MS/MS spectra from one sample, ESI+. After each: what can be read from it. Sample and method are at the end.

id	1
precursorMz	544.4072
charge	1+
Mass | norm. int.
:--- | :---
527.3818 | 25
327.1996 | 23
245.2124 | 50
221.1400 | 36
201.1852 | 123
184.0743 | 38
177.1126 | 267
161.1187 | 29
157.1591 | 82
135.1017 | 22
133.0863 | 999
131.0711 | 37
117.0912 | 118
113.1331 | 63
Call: [M+NH4]+ of C26H54O10; best candidate, uncertain: CCCCCCCCOCCOCCOCCOCCOCCOCCOCCOCCOCCO. Likely class: Organooxygen compounds. (p = 0.54). Observed at 275 s.
Peak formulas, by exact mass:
  113.1331 C8H17+
  117.0912 C6H13O2+
  133.0863 C6H13O3+
  157.1591 C10H21O+
  177.1126 C8H17O4+
  201.1852 C12H25O2+
  245.2124 C14H29O3+
Possible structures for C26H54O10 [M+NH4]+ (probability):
  54% CCCCCCCCOCCOCCOCCOCCOCCOCCOCCOCCOCCO
  6% CCCCC(CC)COCCOCCOCCOCCOCCOCCOCCOCCOCCO
  40% other

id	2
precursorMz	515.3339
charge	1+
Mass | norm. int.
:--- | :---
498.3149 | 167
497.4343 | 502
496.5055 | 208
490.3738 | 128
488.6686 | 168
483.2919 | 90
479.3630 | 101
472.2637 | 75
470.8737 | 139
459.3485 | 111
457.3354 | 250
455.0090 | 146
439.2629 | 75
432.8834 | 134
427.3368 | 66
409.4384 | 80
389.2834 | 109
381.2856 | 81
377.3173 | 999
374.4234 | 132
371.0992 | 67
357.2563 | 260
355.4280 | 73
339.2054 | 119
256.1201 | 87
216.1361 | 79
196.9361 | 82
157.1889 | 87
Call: Tentative composition C26H47N2O8+. This ion alone may not settle the call. Observed at 279 s.

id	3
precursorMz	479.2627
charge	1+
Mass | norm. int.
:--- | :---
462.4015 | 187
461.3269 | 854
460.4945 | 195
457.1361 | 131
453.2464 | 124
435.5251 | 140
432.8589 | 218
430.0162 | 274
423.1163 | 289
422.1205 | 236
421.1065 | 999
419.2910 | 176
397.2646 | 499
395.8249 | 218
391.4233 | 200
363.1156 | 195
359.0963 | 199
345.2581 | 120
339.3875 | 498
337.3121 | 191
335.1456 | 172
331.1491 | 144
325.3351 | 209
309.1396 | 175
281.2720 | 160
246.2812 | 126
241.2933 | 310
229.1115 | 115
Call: Composition C24H40NaO8+; not identified further. This ion alone may not settle the call. Some main peaks are unassigned, so the spectrum may be mixed. Observed at 282 s.

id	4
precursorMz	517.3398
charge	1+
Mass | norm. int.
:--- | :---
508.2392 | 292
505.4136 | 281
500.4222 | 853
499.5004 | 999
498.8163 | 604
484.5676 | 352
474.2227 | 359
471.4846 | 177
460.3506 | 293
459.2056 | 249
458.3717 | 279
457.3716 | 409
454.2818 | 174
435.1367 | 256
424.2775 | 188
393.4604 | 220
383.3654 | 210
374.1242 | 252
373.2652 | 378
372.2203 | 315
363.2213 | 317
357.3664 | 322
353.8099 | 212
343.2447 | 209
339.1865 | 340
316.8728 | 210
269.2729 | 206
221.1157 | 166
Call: Tentative composition C28H45N4O5+. A better scan would help confirm this. Some main peaks are unassigned, so the spectrum may be mixed. Observed at 286 s.

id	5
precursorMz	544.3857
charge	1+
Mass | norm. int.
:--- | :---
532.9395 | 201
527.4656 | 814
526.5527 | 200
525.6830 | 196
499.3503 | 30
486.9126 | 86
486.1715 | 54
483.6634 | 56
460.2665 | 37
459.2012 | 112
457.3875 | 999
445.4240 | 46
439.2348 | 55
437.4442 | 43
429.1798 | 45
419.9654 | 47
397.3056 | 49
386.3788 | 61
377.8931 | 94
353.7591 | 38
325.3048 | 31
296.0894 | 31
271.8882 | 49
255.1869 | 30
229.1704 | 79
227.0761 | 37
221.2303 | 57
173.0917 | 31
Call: Tentative composition C29H54NO8+. A better scan would help confirm this. Some main peaks are unassigned, so the spectrum may be mixed. Observed at 289 s.

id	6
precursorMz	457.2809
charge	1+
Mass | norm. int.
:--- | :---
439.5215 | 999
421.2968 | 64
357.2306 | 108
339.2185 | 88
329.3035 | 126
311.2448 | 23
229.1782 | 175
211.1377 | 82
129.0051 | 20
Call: Tentative composition C24H41O8+. A better scan would help confirm this. Some main peaks are unassigned, so the spectrum may be mixed. Observed at 293 s.

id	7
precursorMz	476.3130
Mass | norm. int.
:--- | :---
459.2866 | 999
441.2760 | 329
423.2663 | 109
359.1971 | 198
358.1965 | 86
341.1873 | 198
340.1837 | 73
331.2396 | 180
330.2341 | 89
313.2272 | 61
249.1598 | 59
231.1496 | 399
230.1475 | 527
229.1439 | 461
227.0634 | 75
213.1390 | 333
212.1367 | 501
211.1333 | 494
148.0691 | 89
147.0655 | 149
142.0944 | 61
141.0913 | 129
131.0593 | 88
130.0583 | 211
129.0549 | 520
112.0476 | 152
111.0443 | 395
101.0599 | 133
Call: Tentative composition C24H44NO8+. The selected precursor is its M+2 isotope peak. Observed at 297 s.

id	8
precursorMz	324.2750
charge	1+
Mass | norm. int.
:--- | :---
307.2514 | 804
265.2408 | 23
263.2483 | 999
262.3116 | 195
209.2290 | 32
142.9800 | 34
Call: Tentative composition C16H38NO5+. This ion alone may not settle the call. Some main peaks are unassigned, so the spectrum may be mixed. Observed at 300 s.

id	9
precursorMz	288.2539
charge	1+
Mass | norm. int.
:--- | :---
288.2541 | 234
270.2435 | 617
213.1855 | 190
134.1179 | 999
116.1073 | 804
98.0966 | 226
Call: [M+H]+ of C16H33NO3; best candidate, uncertain: N,N-bis(2-hydroxypropyl)decanamide, CCCCCCCCCC(=O)N(CC(C)O)CC(C)O. Likely class: Fatty Acyls. (p = 0.55). Observed at 302 s.
Peak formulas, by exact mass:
  98.0966 C6H12N+
  116.1073 C6H14NO+
  134.1179 C6H16NO2+
  213.1855 C13H25O2+
  270.2435 C16H32NO2+
  288.2541 precursor
Possible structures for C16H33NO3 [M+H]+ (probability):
  55% N,N-bis(2-hydroxypropyl)decanamide, CCCCCCCCCC(=O)N(CC(C)O)CC(C)O
  45% other

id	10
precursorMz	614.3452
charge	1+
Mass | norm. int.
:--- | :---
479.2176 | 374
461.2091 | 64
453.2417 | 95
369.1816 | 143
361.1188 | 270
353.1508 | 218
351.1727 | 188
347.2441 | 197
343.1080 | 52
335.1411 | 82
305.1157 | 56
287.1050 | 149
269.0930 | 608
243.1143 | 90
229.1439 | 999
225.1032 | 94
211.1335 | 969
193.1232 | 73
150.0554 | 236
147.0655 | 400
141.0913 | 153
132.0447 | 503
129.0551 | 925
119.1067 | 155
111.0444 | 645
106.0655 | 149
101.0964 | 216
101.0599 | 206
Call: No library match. No formula scored well. Small ions: 147.0655 C6H11O4+, 141.0913 C8H13O2+, 129.0551 C6H9O3+, 119.1067 C6H15O2+, 111.0444 C6H7O2+, 106.0655 C7H8N+, 101.0964 C6H13O+, 101.0599 C5H9O2+. Observed at 306 s.

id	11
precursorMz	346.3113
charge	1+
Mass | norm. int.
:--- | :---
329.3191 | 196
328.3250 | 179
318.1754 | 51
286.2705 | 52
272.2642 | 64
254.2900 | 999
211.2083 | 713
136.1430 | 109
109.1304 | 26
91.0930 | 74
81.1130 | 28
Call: Tentative composition C23H40NO+. A better scan would help confirm this. Some main peaks are unassigned, so the spectrum may be mixed. Observed at 306 s.

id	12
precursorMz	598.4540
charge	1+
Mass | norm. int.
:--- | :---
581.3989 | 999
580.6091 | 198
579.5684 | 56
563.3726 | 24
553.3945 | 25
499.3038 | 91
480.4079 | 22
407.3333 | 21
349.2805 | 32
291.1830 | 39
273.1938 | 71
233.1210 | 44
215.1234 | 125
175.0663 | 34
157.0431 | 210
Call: Composition C30H64NO10+; not identified further. A better scan would help confirm this. Some main peaks are unassigned, so the spectrum may be mixed. Observed at 316 s.

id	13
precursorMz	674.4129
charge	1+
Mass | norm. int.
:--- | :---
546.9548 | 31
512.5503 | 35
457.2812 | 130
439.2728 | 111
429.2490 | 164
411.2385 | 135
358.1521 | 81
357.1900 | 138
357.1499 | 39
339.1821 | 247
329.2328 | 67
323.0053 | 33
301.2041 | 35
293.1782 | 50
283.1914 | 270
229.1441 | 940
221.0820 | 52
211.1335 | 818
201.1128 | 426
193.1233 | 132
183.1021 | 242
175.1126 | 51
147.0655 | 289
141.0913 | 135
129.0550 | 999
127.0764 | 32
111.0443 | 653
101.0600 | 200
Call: Ion C34H60NO12+, likely [M+NH4]+ of C34H56O12; structure open. (p = 0.73). Observed at 321 s.
Peak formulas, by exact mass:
  101.0600 C5H9O2+
  111.0443 C6H7O2+
  129.0550 C6H9O3+
  141.0913 C8H13O2+
  147.0655 C6H11O4+
  175.1126 C12H15O+
  183.1021 C10H15O3+
  193.1233 C12H17O2+
  201.1128 C10H17O4+
  211.1335 C12H19O3+
  221.0820 C12H13O4+
  229.1441 C12H21O4+
  283.1914 C16H27O4+
  329.2328 C18H33O5+
  339.1821 C18H27O6+
  411.2385 C22H35O7+
  429.2490 C22H37O8+
  457.2812 C24H41O8+

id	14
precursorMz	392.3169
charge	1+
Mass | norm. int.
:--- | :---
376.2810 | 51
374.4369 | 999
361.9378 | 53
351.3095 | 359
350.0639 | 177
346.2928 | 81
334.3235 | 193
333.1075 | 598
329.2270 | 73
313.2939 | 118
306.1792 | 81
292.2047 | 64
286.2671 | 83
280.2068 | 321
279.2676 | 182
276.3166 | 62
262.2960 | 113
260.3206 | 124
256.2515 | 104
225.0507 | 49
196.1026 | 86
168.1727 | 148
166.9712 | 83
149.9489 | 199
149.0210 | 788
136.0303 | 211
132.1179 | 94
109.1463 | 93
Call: Tentative composition C24H42NO3+. Some main peaks are unassigned, so the spectrum may be mixed. Observed at 321 s.

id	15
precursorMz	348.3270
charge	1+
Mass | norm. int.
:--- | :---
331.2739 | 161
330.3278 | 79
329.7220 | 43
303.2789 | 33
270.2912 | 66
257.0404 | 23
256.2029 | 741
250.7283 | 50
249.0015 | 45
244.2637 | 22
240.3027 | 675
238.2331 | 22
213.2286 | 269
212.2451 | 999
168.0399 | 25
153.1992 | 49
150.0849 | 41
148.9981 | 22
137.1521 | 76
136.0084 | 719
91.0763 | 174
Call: Tentative composition C23H42NO+. A better scan would help confirm this. Some main peaks are unassigned, so the spectrum may be mixed. Observed at 331 s.

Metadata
Source: Homo sapiens
Mass spectrometer: LTQ Orbitrap Velos
Sample metadata: strain: HEK293T; treatment: GFP plasmid; time: 48 h; material: cells
Study: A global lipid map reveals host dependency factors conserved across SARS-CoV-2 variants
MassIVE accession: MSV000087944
